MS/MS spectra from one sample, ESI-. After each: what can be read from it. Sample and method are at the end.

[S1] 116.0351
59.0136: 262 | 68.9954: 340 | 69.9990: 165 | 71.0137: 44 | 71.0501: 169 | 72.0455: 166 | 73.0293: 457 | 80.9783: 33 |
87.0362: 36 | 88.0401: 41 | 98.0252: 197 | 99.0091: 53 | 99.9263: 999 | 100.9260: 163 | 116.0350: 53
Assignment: Likely formula C4H7NO3 ([M-H]-, ion C4H6NO3-). The spectrum may be mixed. Observed at 682 s. Collision energy 40.

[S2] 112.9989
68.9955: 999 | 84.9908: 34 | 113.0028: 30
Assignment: Likely formula C3H2N2O3 ([M-H]-, ion C3HN2O3-). Some main peaks are unassigned, so the spectrum may be mixed. The spectrum may be mixed. Observed at 680 s. Collision energy 40.

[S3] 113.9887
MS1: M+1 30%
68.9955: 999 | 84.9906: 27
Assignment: [M-H]- of C2HF3O2, probably Trifluoroacetic acid, O=C(O)C(F)(F)F. Class: Carboxylic acids and derivatives. What was isolated is the M+1 isotope of that ion. Observed at 680 s. Collision energy 40.

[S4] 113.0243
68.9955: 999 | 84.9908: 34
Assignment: Likely formula C5H6O3 ([M-H]-, ion C5H5O3-). Some main peaks are unassigned, so the spectrum may be mixed. The spectrum may be mixed. Observed at 676 s. Collision energy 40.

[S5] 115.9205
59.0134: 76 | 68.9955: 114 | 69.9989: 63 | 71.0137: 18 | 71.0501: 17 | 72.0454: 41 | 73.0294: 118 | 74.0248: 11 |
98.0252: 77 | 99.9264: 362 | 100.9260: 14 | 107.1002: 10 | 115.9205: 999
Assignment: No confident match or formula. Observed at 684 s. Collision energy 40.

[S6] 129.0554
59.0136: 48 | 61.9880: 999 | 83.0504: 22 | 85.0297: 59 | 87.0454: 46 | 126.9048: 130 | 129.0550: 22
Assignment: Composition C6H9O3-; not identified further. Some main peaks are unassigned, so the spectrum may be mixed. The spectrum may be mixed. Observed at 673 s. Collision energy 40.

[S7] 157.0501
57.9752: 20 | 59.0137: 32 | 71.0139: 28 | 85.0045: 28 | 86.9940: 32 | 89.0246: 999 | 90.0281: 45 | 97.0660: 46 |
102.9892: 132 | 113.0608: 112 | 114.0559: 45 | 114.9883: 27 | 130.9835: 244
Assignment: Tentative composition C7H9O4-. The spectrum may be mixed. Observed at 673 s. Collision energy 40.
Fragment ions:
- 89.0246: C3H5O3- (loss of C4H4O)
- 113.0608: C6H9O2- (loss of CO2)

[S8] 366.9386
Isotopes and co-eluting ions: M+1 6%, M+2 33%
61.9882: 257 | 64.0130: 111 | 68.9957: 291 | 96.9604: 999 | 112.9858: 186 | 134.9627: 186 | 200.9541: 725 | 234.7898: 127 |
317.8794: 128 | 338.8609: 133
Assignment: Reads as inorganic or metal-containing ion. Observed at 682 s. Collision energy 40.

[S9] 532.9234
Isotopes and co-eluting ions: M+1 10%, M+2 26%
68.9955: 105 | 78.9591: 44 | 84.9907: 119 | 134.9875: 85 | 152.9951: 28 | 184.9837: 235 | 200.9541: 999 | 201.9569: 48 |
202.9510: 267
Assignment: Reads as inorganic or metal-containing ion. Observed at 681 s. Collision energy 40.

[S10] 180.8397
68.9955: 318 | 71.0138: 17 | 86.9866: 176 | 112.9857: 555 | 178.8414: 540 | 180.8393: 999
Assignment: Reads as inorganic or metal-containing ion. Observed at 683 s. Collision energy 40.

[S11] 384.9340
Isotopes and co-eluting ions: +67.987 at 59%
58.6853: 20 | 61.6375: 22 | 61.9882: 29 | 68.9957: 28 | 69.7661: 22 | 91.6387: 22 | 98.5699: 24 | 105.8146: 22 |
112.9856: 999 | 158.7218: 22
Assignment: Reads as inorganic or metal-containing ion. A better scan would help confirm this. Observed at 685 s. Collision energy 40.

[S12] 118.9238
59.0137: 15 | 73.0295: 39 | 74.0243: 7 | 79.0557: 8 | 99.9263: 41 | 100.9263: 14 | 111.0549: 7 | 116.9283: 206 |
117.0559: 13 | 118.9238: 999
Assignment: Reads as inorganic or metal-containing ion. Observed at 676 s. Collision energy 40.

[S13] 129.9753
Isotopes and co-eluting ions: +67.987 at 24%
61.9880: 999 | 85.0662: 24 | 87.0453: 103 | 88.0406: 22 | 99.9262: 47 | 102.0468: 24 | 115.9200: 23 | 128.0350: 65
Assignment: Not annotated. Observed at 672 s. Collision energy 40.

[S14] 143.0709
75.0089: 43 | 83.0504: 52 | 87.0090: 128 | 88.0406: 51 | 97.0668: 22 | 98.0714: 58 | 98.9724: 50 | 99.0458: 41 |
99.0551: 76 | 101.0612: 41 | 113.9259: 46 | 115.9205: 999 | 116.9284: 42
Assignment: Composition C7H11O3-; not identified further. Some main peaks are unassigned, so the spectrum may be mixed. The spectrum may be mixed. Observed at 678 s. Collision energy 40.

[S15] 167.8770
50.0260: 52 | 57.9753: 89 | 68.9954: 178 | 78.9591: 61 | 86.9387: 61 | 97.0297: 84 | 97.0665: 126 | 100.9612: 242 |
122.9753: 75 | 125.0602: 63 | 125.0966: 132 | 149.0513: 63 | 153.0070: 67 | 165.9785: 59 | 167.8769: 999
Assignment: No annotation. Observed at 668 s. Collision energy 40.

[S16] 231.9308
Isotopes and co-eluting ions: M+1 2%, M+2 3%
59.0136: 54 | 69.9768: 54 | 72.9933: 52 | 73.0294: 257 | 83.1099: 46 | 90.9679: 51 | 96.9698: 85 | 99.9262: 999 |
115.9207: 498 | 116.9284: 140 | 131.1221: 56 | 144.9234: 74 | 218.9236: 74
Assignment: Reads as inorganic or metal-containing ion. Observed at 675 s. Collision energy 40.

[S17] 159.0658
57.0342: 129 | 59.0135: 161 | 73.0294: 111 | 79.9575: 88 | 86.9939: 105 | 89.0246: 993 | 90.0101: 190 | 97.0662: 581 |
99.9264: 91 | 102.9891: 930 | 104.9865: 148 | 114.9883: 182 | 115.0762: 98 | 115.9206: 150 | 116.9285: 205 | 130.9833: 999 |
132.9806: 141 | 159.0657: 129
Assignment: Tentative composition C7H11O4-. Some main peaks are unassigned, so the spectrum may be mixed. The spectrum may be mixed. Observed at 673 s. Collision energy 40.

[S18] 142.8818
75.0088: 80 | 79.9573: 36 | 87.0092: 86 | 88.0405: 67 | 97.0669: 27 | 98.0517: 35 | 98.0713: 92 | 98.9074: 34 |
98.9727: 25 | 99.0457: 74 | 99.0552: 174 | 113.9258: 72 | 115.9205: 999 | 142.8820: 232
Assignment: Not annotated. The spectrum may be mixed. Observed at 677 s. Collision energy 40.

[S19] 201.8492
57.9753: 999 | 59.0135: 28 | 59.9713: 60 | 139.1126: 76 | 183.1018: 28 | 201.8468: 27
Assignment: Reads as inorganic or metal-containing ion. The spectrum may be mixed. Observed at 680 s. Collision energy 40.

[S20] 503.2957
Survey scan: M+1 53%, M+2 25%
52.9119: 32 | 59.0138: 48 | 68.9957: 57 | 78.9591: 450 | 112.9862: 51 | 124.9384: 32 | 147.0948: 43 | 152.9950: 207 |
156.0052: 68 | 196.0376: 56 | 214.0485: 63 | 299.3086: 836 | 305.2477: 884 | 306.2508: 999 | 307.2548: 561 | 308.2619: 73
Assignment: Tentative composition C25H45NO7P-. What was isolated is the M+1 isotope of that ion. Observed at 673 s. Collision energy 40.

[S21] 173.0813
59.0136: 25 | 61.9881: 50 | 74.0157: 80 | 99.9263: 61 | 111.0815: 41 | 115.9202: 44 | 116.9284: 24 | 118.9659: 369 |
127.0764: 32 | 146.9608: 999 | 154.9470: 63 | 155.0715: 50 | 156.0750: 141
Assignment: Composition C8H13O4-; not identified further. Some main peaks are unassigned, so the spectrum may be mixed. The spectrum may be mixed. Observed at 677 s. Collision energy 40.

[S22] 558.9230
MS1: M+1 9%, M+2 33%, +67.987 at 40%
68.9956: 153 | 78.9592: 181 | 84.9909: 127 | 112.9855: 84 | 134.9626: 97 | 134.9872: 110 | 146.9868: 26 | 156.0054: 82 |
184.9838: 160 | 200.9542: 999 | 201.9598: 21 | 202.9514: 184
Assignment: Reads as inorganic or metal-containing ion. Observed at 684 s. Collision energy 40.

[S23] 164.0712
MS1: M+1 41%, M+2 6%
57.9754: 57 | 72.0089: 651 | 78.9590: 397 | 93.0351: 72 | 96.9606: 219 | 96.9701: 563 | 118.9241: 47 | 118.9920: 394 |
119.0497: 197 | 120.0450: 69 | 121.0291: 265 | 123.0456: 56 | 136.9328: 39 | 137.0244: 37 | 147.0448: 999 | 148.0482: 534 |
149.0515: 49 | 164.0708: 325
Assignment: Precursor loses NH3 to 147.0448, CH3NO to 119.0497. Observed at 672 s. Collision energy 40.

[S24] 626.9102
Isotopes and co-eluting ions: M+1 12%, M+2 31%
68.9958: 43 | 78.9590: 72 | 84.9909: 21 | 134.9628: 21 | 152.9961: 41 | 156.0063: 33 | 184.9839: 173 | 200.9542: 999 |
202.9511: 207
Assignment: Reads as inorganic or metal-containing ion. Observed at 684 s. Collision energy 40.

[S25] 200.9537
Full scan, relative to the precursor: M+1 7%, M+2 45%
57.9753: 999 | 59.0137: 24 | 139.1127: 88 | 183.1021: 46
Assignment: Reads as inorganic or metal-containing ion. Observed at 685 s. Collision energy 40.

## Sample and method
Sample origin: Caenorhabditis elegans
Method: negative mode
Fraction: 4-4.5 min
Treatment: heat shock
Run details: fractionation: fraction 4-4.5 min
Dataset: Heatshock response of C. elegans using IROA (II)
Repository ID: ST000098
